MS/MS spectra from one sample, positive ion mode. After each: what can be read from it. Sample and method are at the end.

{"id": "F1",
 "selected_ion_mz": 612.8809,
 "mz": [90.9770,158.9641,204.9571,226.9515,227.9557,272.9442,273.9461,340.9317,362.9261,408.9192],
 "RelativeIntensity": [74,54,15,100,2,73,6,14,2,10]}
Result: Reads as inorganic or metal-containing ion. Estimated probability 0.80. Eluted at 1.0 min.

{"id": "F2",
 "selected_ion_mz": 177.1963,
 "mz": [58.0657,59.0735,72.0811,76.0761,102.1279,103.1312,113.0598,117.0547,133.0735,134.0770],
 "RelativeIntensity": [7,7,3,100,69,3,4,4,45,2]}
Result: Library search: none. No formula scored well. Small ions: 102.1279 C6H16N+, 76.0761 C3H10NO+. Eluted at 1.1 min.

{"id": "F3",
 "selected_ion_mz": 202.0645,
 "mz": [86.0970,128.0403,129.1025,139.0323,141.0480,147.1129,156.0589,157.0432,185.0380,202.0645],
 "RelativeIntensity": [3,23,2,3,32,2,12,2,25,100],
 "ion": ["C5H12N+ loss of C2N2O2S","","","C6H7N2S+ loss of CH5NO2","C6H9N2S+ loss of CH3NO2","","C6H10N3S+ loss of CH2O2","C6H9N2OS+ loss of CH3NO","C7H9N2O2S+ loss of NH3","C7H12N3O2S+ (precursor)"]}
Result: [M+H]+ of C7H11N3O2S; best candidate, uncertain: Ovothiol A, Cn1cnc(S)c1CC(N)C(=O)O. Estimated probability 0.53. Eluted at 1.2 min.
Ranked candidates for C7H11N3O2S [M+H]+: Ovothiol A, Cn1cnc(S)c1CC(N)C(=O)O (0.53) | Cn1cnc(CC(N)C(=O)O)c1S (0.09) | Cn1c(CC(N)C(=O)O)c[nH]c1=S (0.05) | something else (0.33)

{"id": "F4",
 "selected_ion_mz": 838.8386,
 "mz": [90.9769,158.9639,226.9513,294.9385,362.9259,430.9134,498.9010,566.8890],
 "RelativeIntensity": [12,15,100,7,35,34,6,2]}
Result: Reads as salt cluster ion (C12H8O20F6Na11+). A better scan would help confirm this. Estimated probability 0.88. Eluted at 1.1 min.

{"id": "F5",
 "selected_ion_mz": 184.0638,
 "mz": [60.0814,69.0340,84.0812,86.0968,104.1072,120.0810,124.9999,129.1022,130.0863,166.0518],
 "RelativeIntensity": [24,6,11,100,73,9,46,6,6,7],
 "ion": ["C3H10N+ protonated trimethylamine","C4H5O+ loss of CH9NO3S","C5H10N+ loss of H4O4S","C5H12N+ loss of H2O4S","C5H14NO+ choline","","","","",""]}
Result: Likely choline sulfate, C[N+](C)(C)CCOS(=O)(=O)[O-] (C5H13NO4S, [M+H]+). Estimated probability 0.72. Eluted at 1.2 min.
Ranked candidates for C5H13NO4S [M+H]+: choline sulfate, C[N+](C)(C)CCOS(=O)(=O)[O-] (0.72) | something else (0.28)

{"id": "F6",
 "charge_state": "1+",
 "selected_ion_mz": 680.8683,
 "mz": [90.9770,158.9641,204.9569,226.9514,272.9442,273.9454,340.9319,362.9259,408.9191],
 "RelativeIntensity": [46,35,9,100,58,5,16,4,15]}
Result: Reads as inorganic or metal-containing ion. Estimated probability 0.80. Eluted at 1.0 min.

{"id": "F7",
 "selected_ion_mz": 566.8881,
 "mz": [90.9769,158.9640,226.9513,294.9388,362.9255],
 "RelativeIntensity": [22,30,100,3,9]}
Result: Reads as inorganic or metal-containing ion. Estimated probability 0.80. Eluted at 1.1 min.

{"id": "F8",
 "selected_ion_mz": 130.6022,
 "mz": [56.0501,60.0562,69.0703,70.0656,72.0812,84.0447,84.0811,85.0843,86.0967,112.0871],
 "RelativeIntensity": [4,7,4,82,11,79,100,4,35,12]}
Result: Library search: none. No formula scored well. Eluted at 1.1 min.

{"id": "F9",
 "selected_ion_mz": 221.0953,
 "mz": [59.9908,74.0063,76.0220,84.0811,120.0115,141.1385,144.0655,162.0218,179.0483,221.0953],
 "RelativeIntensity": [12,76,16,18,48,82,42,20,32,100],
 "ion": ["CH2NS+ loss of C7H15NO3","C2H4NS+ loss of C6H13NO3","C2H6NS+ loss of C6H11NO3","C5H10N+ loss of C3H7NO3S","C3H6NO2S+ loss of C5H11NO","C8H17N2+ loss of SO3","C6H10NO3+ loss of C2H7NS","C5H8NO3S+ loss of C3H9N","C5H11N2O3S+ loss of C3H6","C8H17N2O3S+ (precursor)"]}
Result: Best ion formula, uncertain: C8H17N2O3S+. Estimated probability 0.59. Eluted at 1.3 min.

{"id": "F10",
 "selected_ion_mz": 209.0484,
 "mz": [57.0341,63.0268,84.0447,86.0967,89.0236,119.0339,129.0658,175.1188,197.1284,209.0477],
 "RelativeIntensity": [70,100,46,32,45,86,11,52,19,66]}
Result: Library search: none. No formula scored well. Small ions: 129.0658 C5H9N2O2+, 89.0236 C3H5O3+, 57.0341 C3H5O+. Eluted at 1.2 min.

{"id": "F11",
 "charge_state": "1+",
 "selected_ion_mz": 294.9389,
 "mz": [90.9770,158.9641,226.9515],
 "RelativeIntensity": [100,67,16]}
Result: Reads as inorganic or metal-containing ion. Estimated probability 0.80. Eluted at 1.1 min.

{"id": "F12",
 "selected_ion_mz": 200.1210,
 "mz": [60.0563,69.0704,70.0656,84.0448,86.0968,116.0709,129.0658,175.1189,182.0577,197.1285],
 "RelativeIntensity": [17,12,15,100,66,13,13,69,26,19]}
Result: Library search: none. No formula scored well. Small ions: 86.0968 C5H12N+, 70.0656 C4H8N+, 69.0704 C5H9+. Eluted at 1.3 min.

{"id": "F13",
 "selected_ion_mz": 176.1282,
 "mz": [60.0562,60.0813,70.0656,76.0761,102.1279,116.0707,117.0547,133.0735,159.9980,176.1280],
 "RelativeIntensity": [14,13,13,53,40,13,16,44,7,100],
 "ion": ["","C3H10N+ loss of C5H8O3","C4H8N+ loss of C4H10O3","C3H10NO+ loss of C5H8O2","C6H16N+ loss of C2H2O3","C5H10NO2+ loss of C3H8O","C5H9O3+ loss of C3H9N","","","C8H18NO3+ (precursor)"]}
Result: C8H18NO3+; most likely C8H17NO3 as [M+H]+. No structure assigned. Estimated probability 0.77. Eluted at 1.1 min.

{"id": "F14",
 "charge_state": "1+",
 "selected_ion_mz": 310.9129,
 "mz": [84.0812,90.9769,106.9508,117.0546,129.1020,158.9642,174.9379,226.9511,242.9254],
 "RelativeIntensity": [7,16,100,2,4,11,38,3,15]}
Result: Reads as inorganic or metal-containing ion. Estimated probability 0.80. Eluted at 1.1 min.

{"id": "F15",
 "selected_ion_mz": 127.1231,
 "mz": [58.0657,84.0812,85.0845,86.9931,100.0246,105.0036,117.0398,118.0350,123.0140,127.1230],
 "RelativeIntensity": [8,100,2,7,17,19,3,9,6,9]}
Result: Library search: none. Formula candidates: C7H15N2+ (score 0.21, explains 35%). Small ions: 84.0812 C5H10N+, 58.0657 C3H8N+. Eluted at 1.0 min.

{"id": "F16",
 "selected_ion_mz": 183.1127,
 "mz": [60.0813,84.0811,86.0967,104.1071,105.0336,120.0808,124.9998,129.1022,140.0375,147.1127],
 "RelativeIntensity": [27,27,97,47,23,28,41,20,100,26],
 "ion": ["C3H10N+ loss of C6H5NO2","C5H10N+ loss of C4H5NO2","C5H12N+ loss of C4H3NO2","","C7H5O+ loss of C2H10N2O","C8H10N+ loss of CH5NO2","","C6H13N2O+ loss of C3H2O","",""]}
Result: C9H15N2O2+; most likely C9H14N2O2 as [M+H]+. No structure assigned. Estimated probability 0.78. Eluted at 1.3 min.

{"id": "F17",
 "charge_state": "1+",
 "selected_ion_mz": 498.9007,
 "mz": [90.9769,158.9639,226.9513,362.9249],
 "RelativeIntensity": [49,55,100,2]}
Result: Reads as salt cluster ion (C7H3O10F6Na6+). Estimated probability 0.96. Eluted at 1.1 min.

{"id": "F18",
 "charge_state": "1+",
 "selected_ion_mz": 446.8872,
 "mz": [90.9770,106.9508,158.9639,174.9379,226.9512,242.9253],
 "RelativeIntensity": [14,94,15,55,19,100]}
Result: Reads as inorganic or metal-containing ion. Estimated probability 0.80. Eluted at 1.0 min.

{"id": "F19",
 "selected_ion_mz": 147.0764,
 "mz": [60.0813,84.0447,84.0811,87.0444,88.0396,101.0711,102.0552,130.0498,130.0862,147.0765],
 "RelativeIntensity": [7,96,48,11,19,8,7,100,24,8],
 "ion": ["C3H10N+ loss of C2HNO3","C4H6NO+ loss of CH5NO2","","C4H7O2+ loss of CH4N2O","C3H6NO2+ loss of C2H5NO","C4H9N2O+ loss of CH2O2","C4H8NO2+ loss of CH3NO","C5H8NO3+ loss of NH3","","C5H11N2O3+ (precursor)"]}
Result: Likely Glutamine, NC(=O)CCC(N)C(=O)O (C5H10N2O3, [M+H]+). Likely class: Carboxylic acids and derivatives. Estimated probability 0.89. Eluted at 1.1 min.
Ranked candidates for C5H10N2O3 [M+H]+: Glutamine, NC(=O)CCC(N)C(=O)O (0.89) | something else (0.11)

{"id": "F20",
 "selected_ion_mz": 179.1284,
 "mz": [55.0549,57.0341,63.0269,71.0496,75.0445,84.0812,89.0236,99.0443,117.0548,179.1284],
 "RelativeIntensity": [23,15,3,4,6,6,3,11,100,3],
 "ion": ["C4H7+ loss of C4H12O4","C3H5O+ loss of C5H14O3","","","C3H7O2+ loss of C5H12O2","","","C5H7O2+ loss of C3H12O2","C5H9O3+ loss of C3H10O","C8H19O4+ (precursor)"]}
Result: C8H19O4+; most likely C8H18O4 as [M+H]+. No structure assigned. Estimated probability 0.86. Eluted at 1.1 min.

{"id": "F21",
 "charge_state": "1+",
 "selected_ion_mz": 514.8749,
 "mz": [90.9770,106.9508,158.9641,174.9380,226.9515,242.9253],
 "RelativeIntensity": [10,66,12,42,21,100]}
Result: Reads as inorganic or metal-containing ion. Estimated probability 0.80. Eluted at 1.0 min.

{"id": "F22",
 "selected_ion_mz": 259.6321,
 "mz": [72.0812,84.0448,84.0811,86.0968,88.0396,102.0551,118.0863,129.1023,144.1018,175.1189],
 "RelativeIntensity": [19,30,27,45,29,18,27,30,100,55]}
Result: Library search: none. No formula scored well. Eluted at 1.3 min.

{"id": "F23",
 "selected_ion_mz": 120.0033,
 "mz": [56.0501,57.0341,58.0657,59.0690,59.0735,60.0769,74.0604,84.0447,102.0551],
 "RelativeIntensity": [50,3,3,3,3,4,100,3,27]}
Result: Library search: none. No formula scored well. Eluted at 1.1 min.

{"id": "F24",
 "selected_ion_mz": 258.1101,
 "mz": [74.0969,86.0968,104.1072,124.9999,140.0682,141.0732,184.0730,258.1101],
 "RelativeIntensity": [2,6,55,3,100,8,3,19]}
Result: Ion formula C8H21NO6P+; adduct and structure open. Some main peaks are unassigned, so the spectrum may be mixed. Eluted at 1.2 min.

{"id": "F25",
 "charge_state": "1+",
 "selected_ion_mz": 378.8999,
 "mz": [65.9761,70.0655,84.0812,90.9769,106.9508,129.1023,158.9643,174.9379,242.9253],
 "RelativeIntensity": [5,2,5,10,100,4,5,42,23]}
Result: Reads as inorganic or metal-containing ion. Estimated probability 0.80. Eluted at 1.1 min.

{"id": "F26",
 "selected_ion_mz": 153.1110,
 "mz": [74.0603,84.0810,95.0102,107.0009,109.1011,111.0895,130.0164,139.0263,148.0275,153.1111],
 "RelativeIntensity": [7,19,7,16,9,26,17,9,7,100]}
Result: Ion formula C5H14N4Na+; adduct and structure open. This ion alone may not settle the call. Eluted at 1.0 min.

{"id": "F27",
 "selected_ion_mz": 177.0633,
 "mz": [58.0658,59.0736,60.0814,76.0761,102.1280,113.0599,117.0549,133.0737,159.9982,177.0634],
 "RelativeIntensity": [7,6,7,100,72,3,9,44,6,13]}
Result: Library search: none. No formula scored well. Mass differences fit CO2 to 133.0737. Small ions: 117.0549 C5H9O3+, 58.0658 C3H8N+. Eluted at 1.1 min.

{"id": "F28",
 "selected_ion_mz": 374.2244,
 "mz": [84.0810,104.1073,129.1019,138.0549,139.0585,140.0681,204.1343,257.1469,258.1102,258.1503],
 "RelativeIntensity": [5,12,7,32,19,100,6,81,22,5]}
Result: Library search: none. No formula scored well. Small ions: 138.0549 C7H8NO2+, 104.1073 C5H14NO+, 84.0810 C5H10N+. Eluted at 1.2 min.

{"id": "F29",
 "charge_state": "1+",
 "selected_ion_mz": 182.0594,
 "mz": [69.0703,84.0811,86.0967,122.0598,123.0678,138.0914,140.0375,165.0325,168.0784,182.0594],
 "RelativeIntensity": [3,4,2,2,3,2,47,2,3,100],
 "ion": ["","","","","","","C3H10NO3S+ loss of CH2N2","C4H9N2O3S+ loss of NH3","","C4H12N3O3S+ (precursor)"]}
Result: Likely 2-[carbamimidoyl(methyl)amino]ethanesulfonic acid, CN(CCS(=O)(=O)O)C(=N)N (C4H11N3O3S, [M+H]+). Likely class: Organic sulfonic acids and derivatives. Estimated probability 0.74. Eluted at 1.3 min.
Ranked candidates for C4H11N3O3S [M+H]+: 2-[carbamimidoyl(methyl)amino]ethanesulfonic acid, CN(CCS(=O)(=O)O)C(=N)N (0.74) | something else (0.26)

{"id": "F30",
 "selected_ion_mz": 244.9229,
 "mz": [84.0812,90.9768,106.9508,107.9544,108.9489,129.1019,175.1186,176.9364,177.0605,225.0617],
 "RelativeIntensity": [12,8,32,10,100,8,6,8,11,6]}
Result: Reads as inorganic or metal-containing ion. Estimated probability 0.80. Eluted at 1.1 min.

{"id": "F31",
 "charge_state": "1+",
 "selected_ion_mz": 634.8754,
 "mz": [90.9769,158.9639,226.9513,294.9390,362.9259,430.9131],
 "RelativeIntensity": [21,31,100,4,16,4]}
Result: Reads as inorganic or metal-containing ion. Estimated probability 0.80. Eluted at 1.0 min.

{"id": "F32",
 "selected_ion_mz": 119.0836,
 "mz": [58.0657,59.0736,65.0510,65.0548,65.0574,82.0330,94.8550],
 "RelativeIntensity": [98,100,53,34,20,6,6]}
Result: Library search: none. No formula scored well. Mass differences fit 3 H2O to 65.0510. Small ions: 58.0657 C3H8N+. Eluted at 1.2 min.

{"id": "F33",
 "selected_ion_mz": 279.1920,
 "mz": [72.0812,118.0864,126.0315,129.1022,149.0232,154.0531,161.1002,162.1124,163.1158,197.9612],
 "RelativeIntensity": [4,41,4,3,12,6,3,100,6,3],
 "ion": ["","C5H12NO2+ loss of C7H15NO3","","","","","","C7H16NO3+ loss of C5H11NO2","",""]}
Result: Best ion formula, uncertain: C12H27N2O5+. Estimated probability 0.78. Eluted at 1.2 min.

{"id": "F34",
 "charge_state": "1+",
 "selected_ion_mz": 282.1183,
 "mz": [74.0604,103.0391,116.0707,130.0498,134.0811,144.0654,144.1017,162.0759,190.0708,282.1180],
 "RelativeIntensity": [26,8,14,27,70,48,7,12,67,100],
 "ion": ["C3H8NO+","C4H7O3+ loss of C6H13NO5","C5H10NO2+ loss of C5H10O6","C5H8NO3+ loss of C5H12O5","C5H12NO3+ loss of C5H8O5","C6H10NO3+ loss of C4H10O5","C7H14NO2+ loss of C3H6O6","C6H12NO4+ loss of C4H8O4","C7H12NO5+ loss of C3H8O3","C10H20NO8+ (precursor)"]}
Result: Best ion formula, uncertain: C10H20NO8+. Estimated probability 0.51. Eluted at 1.3 min.

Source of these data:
Organism: Pavona decussata
Instrument: ThermoTM Q-ExactiveTM mass spectrometer
Preparation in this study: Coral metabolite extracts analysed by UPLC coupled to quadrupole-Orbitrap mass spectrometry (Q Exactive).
Material: coral
Data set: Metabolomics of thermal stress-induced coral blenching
